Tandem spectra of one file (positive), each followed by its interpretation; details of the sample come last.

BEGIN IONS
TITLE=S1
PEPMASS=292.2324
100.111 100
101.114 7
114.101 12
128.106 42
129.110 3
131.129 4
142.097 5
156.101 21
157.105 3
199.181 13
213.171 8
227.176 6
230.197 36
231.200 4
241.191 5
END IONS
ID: Small ions: 100.111 C6H14N+. Formula: undetermined. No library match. RT = 4.8 min

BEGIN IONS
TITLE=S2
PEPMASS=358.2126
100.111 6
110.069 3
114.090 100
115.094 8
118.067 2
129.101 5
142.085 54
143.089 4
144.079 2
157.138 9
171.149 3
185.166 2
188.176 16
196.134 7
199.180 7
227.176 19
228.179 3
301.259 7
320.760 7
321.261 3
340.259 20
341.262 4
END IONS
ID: Small ions: 100.111 C6H14N+. Formula candidates: C17H32N3O3S+, score 0.10. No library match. RT = 4.9 min

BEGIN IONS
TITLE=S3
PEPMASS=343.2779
100.111 6 C6H14N+
104.052 11
110.096 15 C7H12N+
114.091 100 C6H12NO+
115.092 6
118.067 5
120.079 5 C8H10N+
122.060 15 C7H8NO+
131.129 8 C5H15N4+
142.086 38 C7H12NO2+
154.086 22 C8H12NO2+
155.117 33 C8H15N2O+
158.100 13
185.165 10 C10H21N2O+
202.086 6
203.121 24
213.171 15
217.137 9
230.197 13 C10H24N5O+
245.132 7
326.255 7 C16H32N5O2+ loss of NH3
343.281 70 C16H35N6O2+ (precursor)
END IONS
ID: Best ion formula, uncertain: C16H35N6O2+. RT = 5.0 min

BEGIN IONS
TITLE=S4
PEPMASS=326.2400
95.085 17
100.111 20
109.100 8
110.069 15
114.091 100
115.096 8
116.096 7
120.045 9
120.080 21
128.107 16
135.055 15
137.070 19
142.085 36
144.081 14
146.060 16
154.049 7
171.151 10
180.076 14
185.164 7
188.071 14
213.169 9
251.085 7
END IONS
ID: Small ions: 100.111 C6H14N+. Formula candidates: C17H32N3O3+, score 0.18. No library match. RT = 5.0 min

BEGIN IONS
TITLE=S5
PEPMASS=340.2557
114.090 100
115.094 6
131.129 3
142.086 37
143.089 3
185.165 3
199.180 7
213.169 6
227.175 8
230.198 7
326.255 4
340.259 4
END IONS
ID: Formula candidates: C18H34N3O3+, score 0.19. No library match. RT = 5.1 min

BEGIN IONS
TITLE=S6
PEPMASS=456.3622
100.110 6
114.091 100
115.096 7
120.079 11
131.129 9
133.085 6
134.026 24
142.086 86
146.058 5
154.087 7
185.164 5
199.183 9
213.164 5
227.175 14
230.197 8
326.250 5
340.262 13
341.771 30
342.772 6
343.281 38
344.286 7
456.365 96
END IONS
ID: Small ions: 131.129 C5H15N4+, 100.110 C6H14N+. Formula: undetermined. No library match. RT = 5.1 min

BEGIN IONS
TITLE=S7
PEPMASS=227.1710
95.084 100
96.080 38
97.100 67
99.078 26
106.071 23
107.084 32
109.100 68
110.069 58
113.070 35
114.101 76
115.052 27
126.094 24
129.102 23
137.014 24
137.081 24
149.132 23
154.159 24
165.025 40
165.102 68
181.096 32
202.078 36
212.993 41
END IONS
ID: Small ions: 154.159 C10H20N+. Formula: undetermined. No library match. RT = 5.1 min

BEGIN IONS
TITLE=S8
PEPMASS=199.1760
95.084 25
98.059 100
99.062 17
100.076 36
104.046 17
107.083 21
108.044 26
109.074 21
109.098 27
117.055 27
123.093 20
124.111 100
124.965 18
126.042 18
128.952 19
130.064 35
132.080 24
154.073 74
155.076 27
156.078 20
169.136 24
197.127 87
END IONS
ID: Formula: undetermined. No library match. RT = 5.1 min

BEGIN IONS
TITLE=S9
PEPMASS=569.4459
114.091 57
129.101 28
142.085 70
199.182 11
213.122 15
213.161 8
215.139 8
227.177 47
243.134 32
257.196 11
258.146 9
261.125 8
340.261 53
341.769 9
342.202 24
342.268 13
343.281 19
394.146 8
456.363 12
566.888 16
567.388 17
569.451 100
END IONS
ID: Formula: undetermined. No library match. RT = 5.1 min

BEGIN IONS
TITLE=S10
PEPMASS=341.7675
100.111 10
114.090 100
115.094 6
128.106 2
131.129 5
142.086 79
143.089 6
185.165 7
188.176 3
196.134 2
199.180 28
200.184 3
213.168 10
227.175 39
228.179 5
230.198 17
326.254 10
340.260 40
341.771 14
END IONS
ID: Small ions: 131.129 C5H15N4+, 100.111 C6H14N+. Formula: undetermined. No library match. RT = 5.1 min

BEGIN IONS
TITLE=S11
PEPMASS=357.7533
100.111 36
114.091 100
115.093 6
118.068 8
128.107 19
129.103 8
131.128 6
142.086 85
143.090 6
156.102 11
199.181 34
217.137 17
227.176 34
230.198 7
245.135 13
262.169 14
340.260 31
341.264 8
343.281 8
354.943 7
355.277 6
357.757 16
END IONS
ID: Small ions: 131.128 C5H15N4+, 100.111 C6H14N+. Formula: undetermined. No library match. RT = 5.2 min

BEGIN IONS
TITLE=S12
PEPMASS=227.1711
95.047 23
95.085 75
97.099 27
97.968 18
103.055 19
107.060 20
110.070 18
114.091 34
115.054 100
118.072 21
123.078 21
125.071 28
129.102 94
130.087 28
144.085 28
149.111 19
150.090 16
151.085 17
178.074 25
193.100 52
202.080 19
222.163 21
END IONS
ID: Small ions: 97.099 C7H13+. Formula: undetermined. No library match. RT = 5.2 min

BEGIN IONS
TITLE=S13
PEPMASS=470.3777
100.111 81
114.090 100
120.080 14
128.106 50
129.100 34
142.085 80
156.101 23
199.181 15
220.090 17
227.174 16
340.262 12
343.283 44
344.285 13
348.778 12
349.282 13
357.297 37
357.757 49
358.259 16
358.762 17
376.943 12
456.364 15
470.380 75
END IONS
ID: Small ions: 100.111 C6H14N+. Formula: undetermined. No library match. RT = 5.2 min

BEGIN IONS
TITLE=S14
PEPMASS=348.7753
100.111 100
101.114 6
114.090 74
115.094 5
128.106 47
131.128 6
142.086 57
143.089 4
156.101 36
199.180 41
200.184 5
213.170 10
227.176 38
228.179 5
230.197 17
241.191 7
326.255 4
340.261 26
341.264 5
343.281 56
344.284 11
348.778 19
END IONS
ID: Small ions: 131.128 C5H15N4+, 100.111 C6H14N+. Formula: undetermined. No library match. RT = 5.3 min

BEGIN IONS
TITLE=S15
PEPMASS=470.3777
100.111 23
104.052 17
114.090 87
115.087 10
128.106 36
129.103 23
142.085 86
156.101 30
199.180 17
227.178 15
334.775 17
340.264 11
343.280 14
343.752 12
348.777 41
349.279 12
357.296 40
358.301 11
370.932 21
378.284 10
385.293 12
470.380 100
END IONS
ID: Small ions: 115.087 C5H11N2O+, 100.111 C6H14N+. Formula: undetermined. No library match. RT = 5.3 min

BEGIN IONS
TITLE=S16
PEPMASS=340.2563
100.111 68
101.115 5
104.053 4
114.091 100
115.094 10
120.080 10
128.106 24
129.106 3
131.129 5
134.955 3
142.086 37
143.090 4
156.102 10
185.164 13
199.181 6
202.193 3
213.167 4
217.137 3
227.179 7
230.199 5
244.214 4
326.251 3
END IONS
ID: Small ions: 100.111 C6H14N+. Formula candidates: C18H34N3O3+, score 0.26. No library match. RT = 5.4 min

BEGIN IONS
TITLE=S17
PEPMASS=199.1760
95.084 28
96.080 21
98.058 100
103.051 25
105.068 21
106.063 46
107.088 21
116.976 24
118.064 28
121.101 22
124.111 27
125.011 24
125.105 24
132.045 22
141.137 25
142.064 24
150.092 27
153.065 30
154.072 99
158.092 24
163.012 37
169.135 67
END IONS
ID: Small ions: 141.137 C8H17N2+. Formula: undetermined. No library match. RT = 5.4 min

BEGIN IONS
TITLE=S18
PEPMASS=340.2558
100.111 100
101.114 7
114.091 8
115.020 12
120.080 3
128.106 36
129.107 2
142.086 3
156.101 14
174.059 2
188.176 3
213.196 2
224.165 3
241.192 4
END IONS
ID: Small ions: 100.111 C6H14N+. Formula candidates: C18H34N3O3+, score 0.50. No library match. RT = 5.5 min

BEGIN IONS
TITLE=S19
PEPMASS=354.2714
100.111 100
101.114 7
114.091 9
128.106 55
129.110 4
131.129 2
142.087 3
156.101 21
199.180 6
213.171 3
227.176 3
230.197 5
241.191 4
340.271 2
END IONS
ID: Small ions: 100.111 C6H14N+. Formula candidates: C19H36N3O3+, score 0.39. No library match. RT = 5.5 min

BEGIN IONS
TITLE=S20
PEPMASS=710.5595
100.111 18 C6H14N+
128.106 2 C7H14NO+
142.085 2 C7H12NO2+
156.102 3 C8H14NO2+
199.180 8 C11H23N2O+
210.149 10 C12H20NO2+
211.152 2
227.175 10
228.179 1
241.192 2
244.213 1 C11H26N5O+
340.259 19
341.263 4
354.275 10
355.278 2
357.298 2
371.313 4
467.359 15
468.362 3
481.374 2
484.397 3
710.563 100 C36H72N9O5+ (precursor)
END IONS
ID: Best ion formula, uncertain: C36H72N9O5+. RT = 5.6 min

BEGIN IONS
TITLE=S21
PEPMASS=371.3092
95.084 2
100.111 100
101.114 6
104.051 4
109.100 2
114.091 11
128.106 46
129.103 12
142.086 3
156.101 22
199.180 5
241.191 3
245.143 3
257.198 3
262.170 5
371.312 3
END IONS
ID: Small ions: 129.103 C6H13N2O+, 100.111 C6H14N+. Formula: undetermined. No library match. RT = 5.6 min

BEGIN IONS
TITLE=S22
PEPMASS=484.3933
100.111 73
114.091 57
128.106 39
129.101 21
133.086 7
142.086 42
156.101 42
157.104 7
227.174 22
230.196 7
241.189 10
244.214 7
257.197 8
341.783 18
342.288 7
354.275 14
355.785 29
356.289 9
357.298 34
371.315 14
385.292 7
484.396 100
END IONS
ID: Small ions: 100.111 C6H14N+. Formula: undetermined. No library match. RT = 5.6 min

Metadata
Sample origin: Photorhabdus or Xenorhabdus
Acquired on: impact
Preparation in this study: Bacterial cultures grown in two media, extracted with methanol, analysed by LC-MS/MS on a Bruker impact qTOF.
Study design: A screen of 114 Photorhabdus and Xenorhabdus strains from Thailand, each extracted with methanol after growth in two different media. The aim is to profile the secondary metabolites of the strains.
Extract: methanol
Method: Bruker impact qTOF LC-MS/MS
Material: bacterial culture extract
Project: PhotoXeno Thai screen
Tags: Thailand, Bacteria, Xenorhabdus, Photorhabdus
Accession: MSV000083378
